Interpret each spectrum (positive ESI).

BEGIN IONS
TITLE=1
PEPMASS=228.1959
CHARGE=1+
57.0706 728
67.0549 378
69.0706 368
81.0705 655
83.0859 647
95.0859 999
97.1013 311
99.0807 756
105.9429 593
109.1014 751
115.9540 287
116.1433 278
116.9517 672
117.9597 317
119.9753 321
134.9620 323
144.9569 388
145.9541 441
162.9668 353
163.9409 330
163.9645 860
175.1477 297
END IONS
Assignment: Ion formula C13H26NO2+; adduct and structure open. Retention 46.0 min.

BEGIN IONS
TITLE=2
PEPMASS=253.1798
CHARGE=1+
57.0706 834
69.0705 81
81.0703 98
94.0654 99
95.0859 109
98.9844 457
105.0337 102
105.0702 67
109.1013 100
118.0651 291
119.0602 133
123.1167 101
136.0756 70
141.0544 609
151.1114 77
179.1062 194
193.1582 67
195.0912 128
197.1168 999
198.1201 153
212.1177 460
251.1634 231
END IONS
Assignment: Ion C15H25O3+, likely [M+H]+ of C15H24O3; structure open. Retention 46.1 min.
Peak assignments: 57.0706 C4H9+ | 69.0705 C5H9+ | 81.0703 C6H9+ | 95.0859 C7H11+ | 105.0337 C7H5O+ | 105.0702 C8H9+ | 109.1013 C8H13+ | 123.1167 C9H15+ | 141.0544 C7H9O3+ | 151.1114 C10H15O+ | 179.1062 C11H15O2+ (loss of C4H10O) | 193.1582 C13H21O+ (loss of C2H4O2) | 197.1168 C11H17O3+ (loss of C4H8)

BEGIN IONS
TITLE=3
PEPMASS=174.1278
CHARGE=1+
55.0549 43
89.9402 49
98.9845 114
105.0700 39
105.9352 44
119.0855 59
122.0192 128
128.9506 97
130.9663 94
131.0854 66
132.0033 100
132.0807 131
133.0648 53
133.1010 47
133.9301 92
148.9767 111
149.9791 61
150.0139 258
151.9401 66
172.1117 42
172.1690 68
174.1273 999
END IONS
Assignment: Tentative composition C12H16N+. Retention 46.1 min.

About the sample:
Organism: Nelumbo nucifera
MS platform: Q Exactive
Study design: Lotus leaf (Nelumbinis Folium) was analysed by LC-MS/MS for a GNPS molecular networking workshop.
Method: Q Exactive
Material: leaf
Project: Workshop molecular network
